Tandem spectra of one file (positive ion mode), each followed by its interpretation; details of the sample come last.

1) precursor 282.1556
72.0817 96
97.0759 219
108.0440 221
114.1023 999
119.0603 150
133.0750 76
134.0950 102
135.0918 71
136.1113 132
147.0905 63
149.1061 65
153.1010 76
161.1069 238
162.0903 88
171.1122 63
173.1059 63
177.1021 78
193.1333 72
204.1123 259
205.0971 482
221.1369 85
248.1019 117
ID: Low-mass fragments fit 97.0759 C5H9N2+, 72.0817 C4H10N+. Ranked ion formulas (unconfirmed): C12H20N5O3+ 0.32. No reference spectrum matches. Retention time: 0.5 min.

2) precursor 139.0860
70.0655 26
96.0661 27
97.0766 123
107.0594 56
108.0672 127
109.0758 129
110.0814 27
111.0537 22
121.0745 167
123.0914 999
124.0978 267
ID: Ion formula probably C7H11N2O+. Retention time: 0.8 min.

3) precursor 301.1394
87.0443 254 C4H7O2+
148.0752 391 C9H10NO+
160.0752 183 C10H10NO+
162.0907 200 C10H12NO+
166.0854 410 C9H12NO2+
174.0909 261 C11H12NO+
176.0707 176 C10H10NO2+
178.0856 519 C10H12NO2+
192.1008 175 C11H14NO2+
194.0805 999 C10H12NO3+
202.0855 185 C12H12NO2+ loss of CH9NO4
204.1013 182 C12H14NO2+ loss of CH7NO4
206.0806 421 C11H12NO3+ loss of C2H9NO3
209.0918 344 C10H13N2O3+ loss of C3H8O3
210.0752 354 C10H12NO4+ loss of C3H9NO2
220.0957 240 C12H14NO3+ loss of CH7NO3
221.0915 232 C11H13N2O3+ loss of C2H8O3
222.0756 669 C11H12NO4+ loss of C2H9NO2
236.0910 205 C12H14NO4+ loss of CH7NO2
246.0755 311
264.0859 293
266.1010 188 C13H16NO5+ loss of H2O + NH3
ID: Ion formula probably C13H21N2O6+. A better scan would help confirm this. Estimated probability 0.81. Retention time: 0.7 min.

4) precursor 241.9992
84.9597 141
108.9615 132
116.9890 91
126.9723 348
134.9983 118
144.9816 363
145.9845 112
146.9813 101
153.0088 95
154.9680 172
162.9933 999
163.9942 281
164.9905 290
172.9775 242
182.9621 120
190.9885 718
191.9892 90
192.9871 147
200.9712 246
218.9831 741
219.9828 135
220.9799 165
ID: Reads as inorganic or metal-containing ion. Estimated probability 0.80. Retention time: 0.2 min.

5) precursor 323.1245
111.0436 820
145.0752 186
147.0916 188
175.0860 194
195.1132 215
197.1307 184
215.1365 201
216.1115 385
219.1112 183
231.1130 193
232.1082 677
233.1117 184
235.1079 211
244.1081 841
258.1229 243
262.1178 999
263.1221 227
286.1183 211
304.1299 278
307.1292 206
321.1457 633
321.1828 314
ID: Formula: undetermined. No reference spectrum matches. Retention time: 0.7 min.

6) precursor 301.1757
123.0914 126 C7H11N2+
137.1064 258 C8H13N2+
148.0985 121
149.1065 287
150.1097 280
151.1218 100 C9H15N2+
167.1171 115 C9H15N2O+
177.1013 152
179.1168 146 C10H15N2O+
197.1284 124 C10H17N2O2+
204.1208 142 C9H18NO4+ loss of C5H7NO
209.1283 114 C11H17N2O2+ loss of C3H8O3
222.1312 128 C9H20NO5+ loss of C5H5N
223.1428 264 C12H19N2O2+ loss of C2H6O3
239.1383 139 C12H19N2O3+ loss of C2H6O2
240.1414 316
253.1554 125 C13H21N2O3+ loss of CH4O2
265.1533 102 C14H21N2O3+ loss of 2 H2O
283.1647 195 C14H23N2O4+ loss of H2O
299.1605 245
299.1888 133
301.1755 999 C14H25N2O5+ precursor
ID: Ion formula probably C14H25N2O5+. Estimated probability 0.54. Retention time: 0.5 min.
Candidates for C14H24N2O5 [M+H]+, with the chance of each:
- CC12CN3CC(C)(CN(C1)C3C(O)C(O)C(O)CO)C2=O 23%
- other 77%

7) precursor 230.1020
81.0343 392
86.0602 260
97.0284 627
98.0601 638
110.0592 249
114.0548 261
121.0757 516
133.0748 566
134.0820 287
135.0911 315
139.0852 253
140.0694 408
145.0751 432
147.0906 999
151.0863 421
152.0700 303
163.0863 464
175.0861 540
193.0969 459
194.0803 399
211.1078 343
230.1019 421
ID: Ion formula probably C10H16NO5+. Another ion of the same compound would help confirm this. Retention time: 0.4 min.

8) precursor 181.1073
91.0541 999
94.0651 159 C6H8N+ loss of C2H5N3O
95.0495 496 C6H7O+ loss of C2H6N4
107.0496 234
119.0494 668
120.0654 120
121.0750 370 C7H9N2+ loss of CH4N2O
122.0594 274 C7H8NO+ loss of CH5N3
122.0817 141
123.0436 561
123.0912 160 C7H11N2+ loss of CH2N2O
135.0555 134 C7H7N2O+ loss of CH6N2
135.0914 235
136.0751 873
137.0718 229 C7H9N2O+ loss of CH4N2
137.1059 140
139.0609 175 C5H7N4O+ loss of C3H6
147.0476 130
164.0804 267 C8H10N3O+ loss of NH3
165.1011 149
179.1177 190
181.1073 925 C8H13N4O+ precursor
ID: Ion formula probably C8H13N4O+. Estimated probability 0.89. Retention time: 0.3 min.

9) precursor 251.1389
117.0332 121 C8H5O+
135.0437 352 C8H7O2+
135.0913 100
145.0280 211
145.0756 111 C9H9N2+
147.0907 105
148.1112 114 C10H14N+
149.1066 293
159.0917 125 C10H11N2+ loss of C3H8O3
160.0979 89
161.1062 78 C10H13N2+ loss of C3H6O3
163.0386 999 C9H7O3+ loss of C4H12N2
164.0418 121
172.0978 60 C8H14NO3+ loss of C5H5N
173.1061 119 C11H13N2+ loss of C2H6O3
175.1228 82 C11H15N2+ loss of C2H4O3
177.1016 123 C10H13N2O+ loss of C3H6O2
187.1219 87 C12H15N2+ loss of CH2O2 + H2O
203.1181 74 C12H15N2O+ loss of CH4O2
249.1226 91
249.1596 78
251.1387 104 C13H19N2O3+ precursor
ID: Likely Caffeoyl putrescin, NCCCCNC(=O)C=Cc1ccc(O)c(O)c1 or a close isomer (C13H18N2O3, [M+H]+). Likely class: Cinnamic acids and derivatives. Estimated probability 0.76. Retention time: 0.7 min.
Candidates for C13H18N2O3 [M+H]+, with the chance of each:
- Caffeoyl putrescin, NCCCCNC(=O)C=Cc1ccc(O)c(O)c1 14%
- other 86%

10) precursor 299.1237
87.0442 124 C4H7O2+
108.0441 99 C6H6NO+
148.0750 181 C9H10NO+
150.0543 129 C8H8NO2+
150.0907 163 C9H12NO+
160.0390 127 C9H6NO2+
160.0752 154 C10H10NO+
166.0856 187 C9H12NO2+
175.0856 110 C10H11N2O+
176.0705 172 C10H10NO2+
178.0859 548 C10H12NO2+
194.0806 999 C10H12NO3+
195.0833 98
196.0964 119 C10H14NO3+
203.0813 98 C11H11N2O2+ loss of C2H8O4
204.0652 141 C11H10NO3+ loss of C2H9NO3
209.0920 113 C10H13N2O3+ loss of C3H6O3
221.0914 199 C11H13N2O3+ loss of C2H6O3
222.0755 705 C11H12NO4+ loss of C2H7NO2
236.0909 241 C12H14NO4+ loss of CH5NO2
246.0756 370 C13H12NO4+ loss of 2 H2O + NH3
264.0863 334 C13H14NO5+ loss of H2O + NH3
ID: Ion formula probably C13H19N2O6+. Estimated probability 0.81. Retention time: 0.8 min.

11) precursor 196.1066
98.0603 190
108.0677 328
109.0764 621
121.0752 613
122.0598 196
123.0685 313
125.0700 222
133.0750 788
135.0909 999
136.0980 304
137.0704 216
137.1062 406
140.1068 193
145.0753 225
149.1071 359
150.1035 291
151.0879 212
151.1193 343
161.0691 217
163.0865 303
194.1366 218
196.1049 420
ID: Mass differences fit H2O + NH3 to 161.0691, C2H5NO2 to 121.0752. Ranked ion formulas (unconfirmed): C9H14N3O2+ 0.85. The first would be C9H13N3O2 as [M+H]+. Assuming C9H14N3O2+: peaks explained: 161.0691 C9H9N2O+, 150.1035 C8H12N3+, 140.1068 C8H14NO+, 137.1062 C8H13N2+, 137.0704 C7H9N2O+, 133.0750 C8H9N2+, 125.0700 C6H9N2O+, 122.0598 C7H8NO+, 121.0752 C7H9N2+, 109.0764 C6H9N2+, 98.0603 C5H8NO+. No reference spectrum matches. Retention time: 0.5 min.

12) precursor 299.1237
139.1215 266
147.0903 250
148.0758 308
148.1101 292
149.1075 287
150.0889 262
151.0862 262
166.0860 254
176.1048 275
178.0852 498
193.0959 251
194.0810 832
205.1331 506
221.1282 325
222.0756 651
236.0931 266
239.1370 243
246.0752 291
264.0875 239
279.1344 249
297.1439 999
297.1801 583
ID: Reads as calcium adduct ion (CaC10H24N2O4Na+). Estimated probability 0.50. Retention time: 0.4 min.

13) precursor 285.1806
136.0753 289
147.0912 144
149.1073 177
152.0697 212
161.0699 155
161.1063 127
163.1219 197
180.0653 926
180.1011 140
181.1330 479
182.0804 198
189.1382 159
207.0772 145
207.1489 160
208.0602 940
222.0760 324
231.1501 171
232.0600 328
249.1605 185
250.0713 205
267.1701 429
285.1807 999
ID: Mass differences fit H2O to 267.1701, 2 H2O to 249.1605, 3 H2O to 231.1501. Formula: undetermined. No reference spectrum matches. Retention time: 0.6 min.

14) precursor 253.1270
84.0804 187 C5H10N+
108.0439 387 C6H6NO+
120.0791 219 C8H10N+
123.0903 228 C7H11N2+
127.0386 999 C6H7O3+
133.0743 215 C8H9N2+
135.0904 232
145.0750 352 C9H9N2+
147.0902 310
148.1102 234 C10H14N+
149.1071 283
159.0907 315 C10H11N2+ loss of CH6N2O3
160.0993 259
163.1229 234 C10H15N2+ loss of CH2N2O3
173.1067 227
177.1024 294 C10H13N2O+ loss of CH4N2O2
177.1379 251
189.1017 319
192.1006 505
219.1499 219
237.1232 301
251.1397 270
ID: Ion formula probably C11H17N4O3+. A better scan would help confirm this. Estimated probability 0.77. Retention time: 0.7 min.

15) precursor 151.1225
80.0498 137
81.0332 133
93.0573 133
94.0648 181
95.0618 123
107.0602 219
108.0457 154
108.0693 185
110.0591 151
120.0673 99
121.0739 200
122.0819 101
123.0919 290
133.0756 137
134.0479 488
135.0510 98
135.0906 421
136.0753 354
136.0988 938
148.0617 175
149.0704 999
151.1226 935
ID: C9H15N2+; most likely C9H14N2 as [M+H]+. No structure assigned. Retention time: 0.5 min.

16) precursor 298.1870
133.0752 180 C8H9N2+
147.0906 91
148.0990 97
149.1065 999
150.1105 119
161.1075 181 C10H13N2+
175.0863 143 C10H11N2O+
175.1230 180 C11H15N2+
177.1028 82 C10H13N2O+
191.1202 137
193.0968 128 C10H13N2O2+
203.1177 431 C12H15N2O+ loss of CH9N3O2
204.1195 77
208.1548 183 C10H18N5+ loss of C3H6O3
221.1283 330 C12H17N2O2+ loss of CH7N3O
239.1384 789 C12H19N2O3+ loss of CH5N3
240.1411 97
246.1237 120
279.1343 177
281.1566 97
296.1644 108
298.1853 270 C13H24N5O3+ precursor
ID: Ion formula probably C13H24N5O3+. Estimated probability 0.51. Retention time: 0.5 min.

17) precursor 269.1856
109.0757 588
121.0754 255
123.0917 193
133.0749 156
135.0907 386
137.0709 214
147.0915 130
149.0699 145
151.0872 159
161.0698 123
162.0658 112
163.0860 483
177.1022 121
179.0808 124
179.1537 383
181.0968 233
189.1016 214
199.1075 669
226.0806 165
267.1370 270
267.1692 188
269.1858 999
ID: Low-mass fragments fit 123.0917 C7H11N2+. Ranked ion formulas (unconfirmed): C14H25N2O3+ 0.14. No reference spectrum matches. Retention time: 0.6 min.

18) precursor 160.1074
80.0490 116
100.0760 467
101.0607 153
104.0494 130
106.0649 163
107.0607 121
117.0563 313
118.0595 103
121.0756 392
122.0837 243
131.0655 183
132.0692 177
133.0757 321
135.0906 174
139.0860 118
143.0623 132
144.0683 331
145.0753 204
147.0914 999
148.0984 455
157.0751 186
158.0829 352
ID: Low-mass fragments fit 101.0607 C5H9O2+. Formula: undetermined. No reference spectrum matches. Retention time: 0.3 min.

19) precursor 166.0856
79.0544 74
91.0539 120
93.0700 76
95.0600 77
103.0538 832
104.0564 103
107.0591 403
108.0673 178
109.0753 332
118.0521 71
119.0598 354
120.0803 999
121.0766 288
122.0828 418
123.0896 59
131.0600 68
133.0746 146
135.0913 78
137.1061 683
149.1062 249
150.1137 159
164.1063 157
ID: C9H12NO2+; most likely C9H11NO2 as [M+H]+. No structure assigned. Much of the strong signal is not assigned to this ion. Retention time: 0.5 min.

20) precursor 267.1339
124.0383 104 C6H6NO2+
135.0905 119
136.0983 170
137.1067 280 C8H13N2+
139.1227 138 C8H15N2+
147.0911 112
149.1072 111
150.1131 123
160.0980 102
161.0721 95
164.1309 93
175.0860 113 C10H11N2O+ loss of C3H8O3
176.0939 612
177.1008 255 C10H13N2O+ loss of C3H6O3
179.1538 999 C11H19N2+ loss of C2O4
189.1021 222 C11H13N2O+ loss of C2H6O3
219.1122 86 C12H15N2O2+ loss of CH4O2
227.1387 97
249.1216 170 C13H17N2O3+ loss of H2O
252.0522 104
265.1544 260
267.1333 910 C13H19N2O4+ precursor
ID: Tentatively gamma-glutamyltyramine, NC(CCC(=O)NCCc1ccc(O)cc1)C(=O)O (C13H18N2O4, [M+H]+). Likely class: Carboxylic acids and derivatives. A better scan would help confirm this. Estimated probability 0.59. Retention time: 0.7 min.
Candidates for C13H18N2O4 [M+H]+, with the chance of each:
- gamma-glutamyltyramine, NC(CCC(=O)NCCc1ccc(O)cc1)C(=O)O 59%
- NC(=O)CCC(NCCc1ccc(O)cc1)C(=O)O 4%
- other 37%

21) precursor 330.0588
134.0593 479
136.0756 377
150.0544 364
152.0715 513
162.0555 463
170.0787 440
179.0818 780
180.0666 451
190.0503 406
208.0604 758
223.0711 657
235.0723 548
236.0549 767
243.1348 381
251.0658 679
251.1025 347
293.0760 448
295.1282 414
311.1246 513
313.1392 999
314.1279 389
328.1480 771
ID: Reads as metal adduct ion. Estimated probability 0.59. Retention time: 0.3 min.

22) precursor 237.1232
111.0433 65 C6H7O2+
118.0643 96 C8H8N+
132.0694 53
133.0747 64 C8H9N2+
135.0912 91
145.0755 717 C9H9N2+ loss of C3H8O3
146.0832 856
147.0897 337
148.0805 77
159.0911 999 C10H11N2+ loss of C2H6O3
160.0952 118
163.0867 65 C9H11N2O+ loss of C3H6O2
170.0835 91
171.0909 97 C11H11N2+ loss of CH6O3
173.1070 341 C11H13N2+ loss of CH2O2 + H2O
175.0858 98 C10H11N2O+ loss of C2H6O2
189.1019 121 C11H13N2O+ loss of CH4O2
192.0657 127 C10H10NO3+ loss of C2H7N
201.1015 301 C12H13N2O+ loss of 2 H2O
219.1124 307 C12H15N2O2+ loss of H2O
235.1429 60
237.1232 691 C12H17N2O3+ precursor
ID: C12H17N2O3+; most likely C12H16N2O3 as [M+H]+. No structure assigned. Estimated probability 0.81. Retention time: 0.5 min.

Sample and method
Species: Solanum tuberosum
MS platform: maXis
Preparation in this study: C18 reversed-phase UHPLC on a Bruker maXis Impact, positive polarity, LC-MS and LC-MS/MS.
Method: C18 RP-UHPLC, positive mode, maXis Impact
Data set: Food potato 2018
